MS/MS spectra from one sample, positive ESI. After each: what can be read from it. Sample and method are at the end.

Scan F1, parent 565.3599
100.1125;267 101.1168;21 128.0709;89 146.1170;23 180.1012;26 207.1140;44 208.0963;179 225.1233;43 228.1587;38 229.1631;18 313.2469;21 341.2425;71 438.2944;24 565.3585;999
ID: Low-mass fragments fit 100.1125 C6H14N+. RT = 2.9 min

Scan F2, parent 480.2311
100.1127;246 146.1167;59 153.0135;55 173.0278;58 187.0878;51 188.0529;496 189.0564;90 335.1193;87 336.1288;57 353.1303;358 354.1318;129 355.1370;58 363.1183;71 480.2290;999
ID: Low-mass fragments fit 100.1127 C6H14N+. Ranked ion formulas (unconfirmed): C21H35N3NaO8+ (89% of fragment height). RT = 3.2 min

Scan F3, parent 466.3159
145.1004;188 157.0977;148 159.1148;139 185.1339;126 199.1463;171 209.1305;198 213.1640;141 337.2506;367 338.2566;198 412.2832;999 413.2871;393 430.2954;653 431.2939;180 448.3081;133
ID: [M+H]+ of C26H43NO6, probably glycocholic acid, CC(CCC(=O)NCC(=O)O)C1CCC2C3C(O)CC4CC(O)CCC4(C)C3CC(O)C12C. Likely class: Steroids and steroid derivatives. Estimated probability 0.88. RT = 3.0 min.
Structure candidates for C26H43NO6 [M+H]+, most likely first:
- glycocholic acid, CC(CCC(=O)NCC(=O)O)C1CCC2C3C(O)CC4CC(O)CCC4(C)C3CC(O)C12C: 0.88
- something else: 0.12
Peaks:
- 145.1004: C11H13+
- 213.1640: C16H21+
- 337.2506: C24H33O+
- 412.2832: C26H38NO3+ loss of 3 H2O
- 430.2954: C26H40NO4+ loss of 2 H2O
- 448.3081: C26H42NO5+ loss of H2O

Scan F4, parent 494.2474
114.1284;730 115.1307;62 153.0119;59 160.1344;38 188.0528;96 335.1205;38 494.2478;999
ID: Low-mass fragments fit 114.1284 C7H16N+. Ranked ion formulas (unconfirmed): C28H36N3O3S+ (77% of fragment height). RT = 3.1 min

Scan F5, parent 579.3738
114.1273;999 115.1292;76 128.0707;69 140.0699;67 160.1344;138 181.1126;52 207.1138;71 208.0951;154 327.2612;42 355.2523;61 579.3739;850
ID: C30H51N4O7+; most likely C30H50N4O7 as [M+H]+. No structure assigned. Estimated probability 0.73. RT = 2.9 min.
Peaks:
- 114.1273: C7H16N+
- 128.0707: C6H10NO2+
- 140.0699: C7H10NO2+
- 207.1138: C11H15N2O2+
- 579.3739: C30H51N4O7+ (precursor)

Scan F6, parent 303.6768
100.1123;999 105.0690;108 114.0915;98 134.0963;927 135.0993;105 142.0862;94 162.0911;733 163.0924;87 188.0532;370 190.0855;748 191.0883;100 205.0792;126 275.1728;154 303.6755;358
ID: Low-mass fragments fit 100.1123 C6H14N+. RT = 3.1 min

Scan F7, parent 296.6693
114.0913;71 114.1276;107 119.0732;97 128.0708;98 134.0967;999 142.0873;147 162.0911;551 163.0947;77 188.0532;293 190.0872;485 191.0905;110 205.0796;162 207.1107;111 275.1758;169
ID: No annotation. RT = 3.0 min

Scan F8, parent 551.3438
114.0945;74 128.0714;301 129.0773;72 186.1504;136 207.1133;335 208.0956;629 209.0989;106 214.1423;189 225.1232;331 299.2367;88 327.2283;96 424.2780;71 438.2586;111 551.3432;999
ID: Low-mass fragments fit 128.0714 C6H10NO2+. RT = 2.9 min

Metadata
Source: Cyanobacteria
MS platform: maXis
Project: Cyanobacteria Plate 32 33 34
